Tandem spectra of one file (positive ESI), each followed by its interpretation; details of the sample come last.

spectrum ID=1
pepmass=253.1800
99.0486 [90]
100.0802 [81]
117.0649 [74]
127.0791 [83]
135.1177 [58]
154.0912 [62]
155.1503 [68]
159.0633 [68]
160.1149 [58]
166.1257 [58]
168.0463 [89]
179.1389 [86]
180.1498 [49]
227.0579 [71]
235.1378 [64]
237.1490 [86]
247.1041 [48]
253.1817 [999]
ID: Small ions: 135.1177 C10H15+. RT = 264 s

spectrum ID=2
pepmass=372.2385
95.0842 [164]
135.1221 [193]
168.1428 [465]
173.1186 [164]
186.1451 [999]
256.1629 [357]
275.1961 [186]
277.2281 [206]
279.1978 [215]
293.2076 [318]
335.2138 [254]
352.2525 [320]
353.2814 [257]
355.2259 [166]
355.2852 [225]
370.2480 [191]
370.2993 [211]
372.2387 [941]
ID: No annotation. RT = 309 s

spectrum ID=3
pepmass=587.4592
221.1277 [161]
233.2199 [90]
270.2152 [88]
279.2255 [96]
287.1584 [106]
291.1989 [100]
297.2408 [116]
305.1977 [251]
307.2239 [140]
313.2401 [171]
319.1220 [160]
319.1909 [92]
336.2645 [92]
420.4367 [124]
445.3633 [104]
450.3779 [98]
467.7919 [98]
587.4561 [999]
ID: Ranked ion formulas (unconfirmed): C32H63N2O7+ 0.18. RT = 559 s

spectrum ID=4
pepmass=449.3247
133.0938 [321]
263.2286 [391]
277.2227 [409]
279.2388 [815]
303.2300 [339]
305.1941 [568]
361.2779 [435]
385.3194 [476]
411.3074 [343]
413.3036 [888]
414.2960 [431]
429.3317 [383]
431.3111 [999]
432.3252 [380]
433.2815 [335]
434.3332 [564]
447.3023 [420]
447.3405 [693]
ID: Losses from the precursor: 2 H2O to 413.3036. RT = 424 s

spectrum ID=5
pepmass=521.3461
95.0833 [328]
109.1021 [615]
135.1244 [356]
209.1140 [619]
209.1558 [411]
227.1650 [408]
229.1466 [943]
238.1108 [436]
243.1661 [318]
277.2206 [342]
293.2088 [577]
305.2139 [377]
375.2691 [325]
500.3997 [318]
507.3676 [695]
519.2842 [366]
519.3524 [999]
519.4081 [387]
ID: Small ions: 109.1021 C8H13+. RT = 445 s

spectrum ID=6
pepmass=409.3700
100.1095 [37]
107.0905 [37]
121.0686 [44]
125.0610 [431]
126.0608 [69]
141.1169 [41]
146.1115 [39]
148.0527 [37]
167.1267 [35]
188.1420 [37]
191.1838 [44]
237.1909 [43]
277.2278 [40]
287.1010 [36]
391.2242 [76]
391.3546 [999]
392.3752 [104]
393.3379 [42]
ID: Ranked ion formulas (unconfirmed): C26H49O3+ 0.28. RT = 496 s

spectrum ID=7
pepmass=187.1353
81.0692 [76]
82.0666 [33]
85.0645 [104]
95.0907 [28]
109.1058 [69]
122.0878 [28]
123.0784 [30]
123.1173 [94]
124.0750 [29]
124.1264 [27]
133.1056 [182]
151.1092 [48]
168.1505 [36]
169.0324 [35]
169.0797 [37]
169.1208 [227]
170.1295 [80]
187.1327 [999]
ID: Losses from the precursor: 3 H2O to 133.1056. Small ions: 123.1173 C9H15+. RT = 376 s

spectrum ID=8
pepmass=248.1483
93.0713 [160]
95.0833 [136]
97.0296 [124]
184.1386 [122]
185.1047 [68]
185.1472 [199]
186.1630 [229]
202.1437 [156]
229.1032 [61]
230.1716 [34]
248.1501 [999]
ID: Losses from the precursor: CH2O2 to 202.1437. Small ions: 93.0713 C7H9+. RT = 135 s

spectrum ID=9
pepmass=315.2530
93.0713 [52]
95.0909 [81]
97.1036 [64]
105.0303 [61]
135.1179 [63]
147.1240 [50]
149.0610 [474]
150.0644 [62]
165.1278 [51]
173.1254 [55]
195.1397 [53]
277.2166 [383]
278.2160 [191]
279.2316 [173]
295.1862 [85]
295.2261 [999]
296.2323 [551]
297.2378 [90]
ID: Best ion formula, uncertain: C18H35O4+. RT = 314 s

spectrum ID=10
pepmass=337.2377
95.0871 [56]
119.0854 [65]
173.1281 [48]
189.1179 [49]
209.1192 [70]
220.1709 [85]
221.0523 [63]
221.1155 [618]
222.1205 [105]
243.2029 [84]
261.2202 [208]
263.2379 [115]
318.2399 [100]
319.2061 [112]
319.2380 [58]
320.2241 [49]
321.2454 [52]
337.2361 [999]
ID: Best ion formula, uncertain: C20H33O4+. RT = 375 s.
Peak formulas, by exact mass: 95.0871: C7H11+; 119.0854: C9H11+; 209.1192: C12H17O3+; 221.1155: C13H17O3+; 261.2202: C18H29O+ (C2H4O3 lost); 263.2379: C18H31O+ (C2H2O3 lost); 337.2361: C20H33O4+ precursor

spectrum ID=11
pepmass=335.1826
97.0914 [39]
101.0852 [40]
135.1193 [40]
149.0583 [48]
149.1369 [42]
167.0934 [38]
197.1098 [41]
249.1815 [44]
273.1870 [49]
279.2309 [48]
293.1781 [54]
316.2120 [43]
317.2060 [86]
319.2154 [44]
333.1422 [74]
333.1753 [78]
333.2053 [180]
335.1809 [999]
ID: Best ion formula, uncertain: C17H28NaO5+. This ion alone may not settle the call. RT = 271 s

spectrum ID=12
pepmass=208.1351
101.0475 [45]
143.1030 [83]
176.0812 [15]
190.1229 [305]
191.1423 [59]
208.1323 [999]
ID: Best ion formula, uncertain: C12H18NO2+. A better scan would help confirm this. RT = 137 s.
Peak formulas, by exact mass: 190.1229: C12H16NO+ (H2O lost); 208.1323: C12H18NO2+ precursor

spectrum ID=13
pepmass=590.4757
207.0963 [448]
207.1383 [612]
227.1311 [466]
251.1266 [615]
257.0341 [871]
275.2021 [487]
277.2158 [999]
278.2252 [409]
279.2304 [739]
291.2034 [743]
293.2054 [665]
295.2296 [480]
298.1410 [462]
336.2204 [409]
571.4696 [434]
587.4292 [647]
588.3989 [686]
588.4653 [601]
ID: Best ion formula, uncertain: C36H64NO5+. This ion alone may not settle the call. RT = 487 s.
Peak formulas, by exact mass: 207.1383: C13H19O2+; 251.1266: C14H19O4+; 275.2021: C18H27O2+; 277.2158: C18H29O2+; 279.2304: C18H31O2+; 336.2204: C19H30NO4+

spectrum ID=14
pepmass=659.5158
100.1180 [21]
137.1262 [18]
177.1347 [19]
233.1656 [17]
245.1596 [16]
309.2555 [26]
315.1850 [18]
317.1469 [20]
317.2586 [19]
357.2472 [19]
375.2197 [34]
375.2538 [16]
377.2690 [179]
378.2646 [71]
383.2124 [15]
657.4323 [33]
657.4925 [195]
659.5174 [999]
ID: Best ion formula, uncertain: C39H72NaO6+. A better scan would help confirm this. RT = 585 s

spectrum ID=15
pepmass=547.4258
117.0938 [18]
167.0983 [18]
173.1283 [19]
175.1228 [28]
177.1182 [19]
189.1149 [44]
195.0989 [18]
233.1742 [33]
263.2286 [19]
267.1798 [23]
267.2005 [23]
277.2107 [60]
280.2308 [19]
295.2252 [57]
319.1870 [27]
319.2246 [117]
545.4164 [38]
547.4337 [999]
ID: Best ion formula, uncertain: C32H60NaO5+. This ion alone may not settle the call. RT = 544 s

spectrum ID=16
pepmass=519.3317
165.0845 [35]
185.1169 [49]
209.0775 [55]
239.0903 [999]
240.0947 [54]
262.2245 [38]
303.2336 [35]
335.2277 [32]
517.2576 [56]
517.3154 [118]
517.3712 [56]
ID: Unknown. RT = 421 s

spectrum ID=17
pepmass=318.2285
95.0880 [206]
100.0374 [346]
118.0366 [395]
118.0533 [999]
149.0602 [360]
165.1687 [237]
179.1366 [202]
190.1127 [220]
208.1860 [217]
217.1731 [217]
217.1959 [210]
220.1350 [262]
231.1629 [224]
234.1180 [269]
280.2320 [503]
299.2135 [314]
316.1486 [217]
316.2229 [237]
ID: Unassigned. RT = 296 s

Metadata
Species: Homo sapiens
MS platform: maXis
Extract: 80% methanol
Method: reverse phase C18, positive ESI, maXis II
Treatment: decomposition of donor body outdoors
Material: skin swab
Clinical group: deceased
Project: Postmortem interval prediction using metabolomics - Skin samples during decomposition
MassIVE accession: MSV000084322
